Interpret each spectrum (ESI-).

dict(SpectrumId="F1", Precursor=279.1637, Z="1-", mz=np.array([96.9598, 279.1632]), int=np.array([100, 87]), label=["HO4S-", "precursor"])
Call: C13H27O4S-; most likely C13H28O4S as [M-H]-. No structure assigned. Class: Organic sulfuric acids and derivatives. Estimated probability 0.85. RT = 10.7 min Energy setting: 35.
Chance of each structure for C13H28O4S [M-H]-: tridecyl hydrogen sulfate, CCCCCCCCCCCCCOS(=O)(=O)O 17% | 4-methyldodecyl hydrogen sulfate, CCCCCCCCC(C)CCCOS(=O)(=O)O 6% | 7-methyldodecyl hydrogen sulfate, CCCCCC(C)CCCCCCOS(=O)(=O)O 5% | 2-methyldodecyl hydrogen sulfate, CCCCCCCCCCC(C)COS(=O)(=O)O 5% | 6-methyldodecyl hydrogen sulfate, CCCCCCC(C)CCCCCOS(=O)(=O)O 4% | other 63%

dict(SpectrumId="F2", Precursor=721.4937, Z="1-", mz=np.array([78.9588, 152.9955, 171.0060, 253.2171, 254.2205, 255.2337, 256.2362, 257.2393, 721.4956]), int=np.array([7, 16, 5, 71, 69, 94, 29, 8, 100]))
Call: Composition C38H72O10P-; not identified further. The selected precursor is its M+2 isotope peak. RT = 10.7 min Energy setting: 35.

dict(SpectrumId="F3", Precursor=518.2502, Z="1-", mz=np.array([253.2171, 254.2206, 450.2622]), int=np.array([100, 5, 33]), label=["C16H29O2-", "", "C21H41NO7P- (loss of CHNaO2)"])
Call: Tentatively the lipid LPE 16:1 (C21H42NO7P, [M-H+HCOONa]-). Another ion of the same compound would help confirm this. Estimated probability 0.60. RT = 10.6 min Energy setting: 35.

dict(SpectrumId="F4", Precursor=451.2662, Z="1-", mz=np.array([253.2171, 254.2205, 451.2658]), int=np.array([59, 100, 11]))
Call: Composition C21H41NO7P-; not identified further. The selected precursor is its M+1 isotope peak. RT = 10.6 min Energy setting: 35.

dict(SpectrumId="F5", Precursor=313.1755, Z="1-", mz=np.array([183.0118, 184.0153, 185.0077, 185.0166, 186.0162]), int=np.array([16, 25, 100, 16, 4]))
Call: Tentative composition C17H27O3S-. The selected precursor is its M+2 isotope peak. The spectrum may be mixed. RT = 10.7 min Energy setting: 35.

dict(SpectrumId="F6", Precursor=704.4875, Z="1-", mz=np.array([59.0135, 78.9585, 140.0113, 196.0375, 253.2171, 255.2327, 269.2120, 452.2774, 704.4857]), int=np.array([34, 4, 6, 7, 5, 83, 100, 26, 35]), label=["C2H3O2-", "O3P-", "C2H7NO4P-", "C5H11NO5P-", "C16H29O2-", "C16H31O2-", "C16H29O3-", "C21H43NO7P-", "precursor"])
Call: Tentatively the lipid PE 32:1;O (C37H72NO9P, [M-H]-). Estimated probability 0.62. RT = 10.4 min Energy setting: 35.

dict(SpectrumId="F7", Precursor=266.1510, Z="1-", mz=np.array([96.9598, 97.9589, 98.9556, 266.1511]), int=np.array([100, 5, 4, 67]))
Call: Likely Dodecyl sulfate, CCCCCCCCCCCCOS(=O)(=O)O or a close isomer (C12H26O4S, [M-H]-). Class: Organic sulfuric acids and derivatives. The selected precursor is its M+1 isotope peak. Estimated probability 0.74. RT = 10.4 min Energy setting: 35.

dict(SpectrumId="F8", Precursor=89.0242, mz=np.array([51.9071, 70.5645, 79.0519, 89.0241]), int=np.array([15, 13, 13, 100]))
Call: Tentative composition C3H5O3-. May be an in-source fragment. RT = 10.6 min Energy setting: 35.

dict(SpectrumId="F9", Precursor=377.1617, Z="1-", mz=np.array([96.9598, 309.1739, 310.1774]), int=np.array([26, 100, 5]), label=["HO4S-", "C14H29O5S- (loss of CHNaO2)", ""])
Call: Likely C12-ae1s (tentative), CCCCCCCCCCCCOCCOS(=O)(=O)O or a close isomer (C14H30O5S, [M-H+HCOONa]-). Class: Organic sulfuric acids and derivatives. Another ion of the same compound would help confirm this. Estimated probability 0.76. RT = 10.6 min Energy setting: 35.

dict(SpectrumId="F10", Precursor=112.9854, mz=np.array([68.9954]), int=np.array([100]), label=["CF3- (loss of CO2)"])
Call: Likely Trifluoroacetic acid, O=C(O)C(F)(F)F (C2HF3O2, [M-H]-). Class: Carboxylic acids and derivatives. Estimated probability 0.81. RT = 10.6 min Energy setting: 35.
Chance of each structure for C2HF3O2 [M-H]-: Trifluoroacetic acid, O=C(O)C(F)(F)F 81% | other 19%

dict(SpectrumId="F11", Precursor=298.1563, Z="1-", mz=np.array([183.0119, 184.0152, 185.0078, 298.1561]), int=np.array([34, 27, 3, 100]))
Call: C16H25O3S-; most likely C16H26O3S as [M-H]-. No structure assigned. Class: Benzene and substituted derivatives. The selected precursor is its M+1 isotope peak. Estimated probability 0.93. RT = 10.4 min Energy setting: 35.

dict(SpectrumId="F12", Precursor=112.9854, mz=np.array([68.9955]), int=np.array([100]), label=["CF3- (loss of CO2)"])
Call: Likely Trifluoroacetic acid, O=C(O)C(F)(F)F (C2HF3O2, [M-H]-). Class: Carboxylic acids and derivatives. Estimated probability 0.81. RT = 10.4 min Energy setting: 35.
Chance of each structure for C2HF3O2 [M-H]-: Trifluoroacetic acid, O=C(O)C(F)(F)F 81% | other 19%

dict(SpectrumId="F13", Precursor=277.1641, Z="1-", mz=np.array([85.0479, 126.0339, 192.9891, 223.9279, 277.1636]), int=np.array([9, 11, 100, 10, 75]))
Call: Composition C16H22NO3-; not identified further. The selected precursor is its M+1 isotope peak. The spectrum may be mixed. RT = 10.5 min Energy setting: 35.

dict(SpectrumId="F14", Precursor=276.1606, Z="1-", mz=np.array([57.9898, 192.9890, 220.1467, 228.1510, 229.1596, 231.1385, 233.1544, 246.1622, 261.1363, 276.1602]), int=np.array([1, 7, 2, 1, 3, 3, 19, 2, 1, 100]), label=["", "", "", "", "", "C15H19O2- (loss of CH3NO)", "C15H21O2- (loss of HNCO)", "", "", "precursor"])
Call: Likely 2,6-ditert-butyl-4-[(E)-2-nitroethenyl]phenol, CC(C)(C)c1cc(C=C[N+](=O)[O-])cc(C(C)(C)C)c1O (C16H23NO3, [M-H]-). Class: Benzene and substituted derivatives. Estimated probability 0.72. RT = 10.5 min Energy setting: 35.
Chance of each structure for C16H23NO3 [M-H]-: 2,6-ditert-butyl-4-[(E)-2-nitroethenyl]phenol, CC(C)(C)c1cc(C=C[N+](=O)[O-])cc(C(C)(C)C)c1O 72% | other 28%

dict(SpectrumId="F15", Precursor=455.2417, mz=np.array([152.9953, 227.2014, 228.2046, 290.9860, 309.1740, 310.9926, 325.1840, 330.9976, 395.2480, 455.2411]), int=np.array([14, 100, 7, 15, 6, 8, 5, 6, 5, 25]), label=["C3H6O5P-", "C14H27O2-", "", "", "", "", "", "", "", "precursor"])
Call: Likely the lipid LPG 14:0 (C20H41O9P, [M-H]-). This scan alone may not settle the call. Estimated probability 0.73. RT = 10.6 min Energy setting: 35.

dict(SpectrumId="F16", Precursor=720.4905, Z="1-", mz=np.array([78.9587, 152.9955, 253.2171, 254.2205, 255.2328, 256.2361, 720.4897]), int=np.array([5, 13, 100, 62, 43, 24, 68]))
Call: Tentative composition C38H72O10P-. RT = 10.4 min Energy setting: 35.

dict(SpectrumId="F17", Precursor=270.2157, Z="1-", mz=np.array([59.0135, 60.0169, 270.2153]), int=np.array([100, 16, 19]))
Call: Composition C16H29O3-; not identified further. The selected precursor is its M+1 isotope peak. Estimated probability 0.93. RT = 10.7 min Energy setting: 35.

dict(SpectrumId="F18", Precursor=112.9854, mz=np.array([68.9954]), int=np.array([100]), label=["CF3- (loss of CO2)"])
Call: Likely Trifluoroacetic acid, O=C(O)C(F)(F)F (C2HF3O2, [M-H]-). Class: Carboxylic acids and derivatives. Estimated probability 0.81. RT = 10.6 min Energy setting: 35.
Chance of each structure for C2HF3O2 [M-H]-: Trifluoroacetic acid, O=C(O)C(F)(F)F 81% | other 19%

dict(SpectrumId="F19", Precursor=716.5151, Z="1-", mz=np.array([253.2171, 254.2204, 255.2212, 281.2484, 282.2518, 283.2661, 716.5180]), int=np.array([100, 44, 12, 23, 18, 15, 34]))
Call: Likely the lipid PE 34:2 (C39H74NO8P, [M-H]-). The selected precursor is its M+2 isotope peak. Estimated probability 0.78. RT = 10.5 min Energy setting: 35.

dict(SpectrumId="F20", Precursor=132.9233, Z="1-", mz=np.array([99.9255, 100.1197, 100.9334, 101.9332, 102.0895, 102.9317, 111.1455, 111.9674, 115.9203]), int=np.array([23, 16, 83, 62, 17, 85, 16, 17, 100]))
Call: Likely inorganic or metal-containing ion. Estimated probability 0.80. RT = 10.7 min Energy setting: 35.

dict(SpectrumId="F21", Precursor=112.9854, mz=np.array([68.9955]), int=np.array([100]), label=["CF3- (loss of CO2)"])
Call: Likely Trifluoroacetic acid, O=C(O)C(F)(F)F (C2HF3O2, [M-H]-). This scan alone may not settle the call. Estimated probability 0.77. RT = 10.7 min Energy setting: 35.
Chance of each structure for C2HF3O2 [M-H]-: Trifluoroacetic acid, O=C(O)C(F)(F)F 77% | other 23%

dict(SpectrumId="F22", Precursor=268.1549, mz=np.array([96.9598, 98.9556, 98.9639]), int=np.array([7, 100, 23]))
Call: Likely inorganic or metal-containing ion. Estimated probability 0.80. The spectrum may be mixed. RT = 10.3 min Energy setting: 35.

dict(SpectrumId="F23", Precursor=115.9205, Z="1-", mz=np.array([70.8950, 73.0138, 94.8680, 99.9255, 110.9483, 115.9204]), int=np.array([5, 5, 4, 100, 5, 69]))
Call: Likely inorganic or metal-containing ion. Estimated probability 0.65. RT = 10.7 min Energy setting: 35.

dict(SpectrumId="F24", Precursor=473.2827, Z="1-", mz=np.array([205.1595, 206.1626, 328.9826, 348.9886, 457.2513, 458.2574, 473.2822]), int=np.array([6, 1, 1, 1, 4, 1, 100]), label=["C14H21O-", "", "", "", "C27H38O4P- (loss of CH4)", "", "precursor"])
Call: C28H42O4P-; most likely C28H43O4P as [M-H]-. No structure assigned. This scan alone may not settle the call. Estimated probability 0.92. RT = 10.5 min Energy setting: 35.
Chance of each structure for C28H43O4P [M-H]-: bis(2,4-ditert-butylphenyl) hydrogen phosphate, CC(C)(C)c1ccc(OP(=O)(O)Oc2ccc(C(C)(C)C)cc2C(C)(C)C)c(C(C)(C)C)c1 39% | bis(3,5-ditert-butyl-4-hydroxyphenyl)phosphinic acid, CC(C)(C)c1cc(P(=O)(O)c2cc(C(C)(C)C)c(O)c(C(C)(C)C)c2)cc(C(C)(C)C)c1O 10% | bis(3,5-ditert-butylphenyl) hydrogen phosphate, CC(C)(C)c1cc(OP(=O)(O)Oc2cc(C(C)(C)C)cc(C(C)(C)C)c2)cc(C(C)(C)C)c1 4% | other 47%

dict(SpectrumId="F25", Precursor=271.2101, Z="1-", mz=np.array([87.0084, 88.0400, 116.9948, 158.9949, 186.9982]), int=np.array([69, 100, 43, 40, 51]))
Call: Tentative composition C15H28NO3-. The selected precursor is its M+1 isotope peak. Estimated probability 0.59. RT = 10.4 min Energy setting: 35.

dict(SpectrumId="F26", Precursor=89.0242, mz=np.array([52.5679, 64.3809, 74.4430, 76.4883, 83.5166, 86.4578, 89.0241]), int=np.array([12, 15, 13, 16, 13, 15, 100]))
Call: Tentative composition C3H5O3-. May be an in-source fragment. RT = 10.5 min Energy setting: 35.

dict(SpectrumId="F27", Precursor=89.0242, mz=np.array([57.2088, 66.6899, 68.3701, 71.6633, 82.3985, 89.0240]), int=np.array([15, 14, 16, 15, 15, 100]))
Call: Tentative composition C3H5O3-. May be an in-source fragment. RT = 10.4 min Energy setting: 35.

dict(SpectrumId="F28", Precursor=112.9854, mz=np.array([68.9954]), int=np.array([100]), label=["CF3- (loss of CO2)"])
Call: Likely Trifluoroacetic acid, O=C(O)C(F)(F)F (C2HF3O2, [M-H]-). Class: Carboxylic acids and derivatives. Estimated probability 0.81. RT = 10.5 min Energy setting: 35.
Chance of each structure for C2HF3O2 [M-H]-: Trifluoroacetic acid, O=C(O)C(F)(F)F 81% | other 19%

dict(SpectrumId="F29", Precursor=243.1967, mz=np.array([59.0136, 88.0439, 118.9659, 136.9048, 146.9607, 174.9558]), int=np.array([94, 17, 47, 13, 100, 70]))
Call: C14H27O3-; most likely C14H28O3 as [M-H]-. No structure assigned. Some main peaks are unassigned, so the spectrum may be mixed. RT = 10.5 min Energy setting: 35.

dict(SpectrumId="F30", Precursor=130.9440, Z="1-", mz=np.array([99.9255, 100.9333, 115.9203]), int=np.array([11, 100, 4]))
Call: Likely inorganic or metal-containing ion. Estimated probability 0.80. RT = 10.7 min Energy setting: 35.

dict(SpectrumId="F31", Precursor=309.1743, mz=np.array([79.9570, 96.9598, 309.1738]), int=np.array([6, 65, 100]), label=["", "HO4S-", "precursor"])
Call: Likely C12-ae1s (tentative), CCCCCCCCCCCCOCCOS(=O)(=O)O or a close isomer (C14H30O5S, [M-H]-). Class: Organic sulfuric acids and derivatives. Estimated probability 0.81. RT = 10.6 min Energy setting: 35.
Chance of each structure for C14H30O5S [M-H]-: C12-ae1s (tentative), CCCCCCCCCCCCOCCOS(=O)(=O)O 81% | other 19%

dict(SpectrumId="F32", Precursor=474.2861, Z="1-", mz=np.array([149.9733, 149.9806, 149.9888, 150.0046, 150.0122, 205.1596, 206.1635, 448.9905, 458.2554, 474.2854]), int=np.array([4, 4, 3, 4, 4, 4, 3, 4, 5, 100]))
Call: Composition C28H42O4P-; not identified further. The selected precursor is its M+1 isotope peak. RT = 10.7 min Energy setting: 35.

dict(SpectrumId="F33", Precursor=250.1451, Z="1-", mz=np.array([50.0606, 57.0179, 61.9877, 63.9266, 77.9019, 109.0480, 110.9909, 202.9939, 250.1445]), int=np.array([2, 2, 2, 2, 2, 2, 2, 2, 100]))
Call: Tentative composition C14H20NO3-. This scan alone may not settle the call. RT = 10.4 min Energy setting: 35.

dict(SpectrumId="F34", Precursor=265.1480, Z="1-", mz=np.array([96.9598, 265.1479]), int=np.array([100, 72]), label=["HO4S-", "precursor"])
Call: Likely Dodecyl sulfate, CCCCCCCCCCCCOS(=O)(=O)O or a close isomer (C12H26O4S, [M-H]-). Class: Organic sulfuric acids and derivatives. Estimated probability 0.79. RT = 10.4 min Energy setting: 35.
Chance of each structure for C12H26O4S [M-H]-: Dodecyl sulfate, CCCCCCCCCCCCOS(=O)(=O)O 79% | other 21%

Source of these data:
Organism: Vibrio cholerae
MS platform: Thermo Fusion Orbitrap
Study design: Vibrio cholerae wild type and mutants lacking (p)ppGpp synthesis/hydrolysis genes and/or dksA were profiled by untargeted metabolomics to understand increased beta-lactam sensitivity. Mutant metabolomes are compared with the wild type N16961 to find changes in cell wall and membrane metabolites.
Run details: method: rp neg; material: bacterial cells; strain: N16961 background; sample source: Bacterial origin; factor: mutanat
Dataset: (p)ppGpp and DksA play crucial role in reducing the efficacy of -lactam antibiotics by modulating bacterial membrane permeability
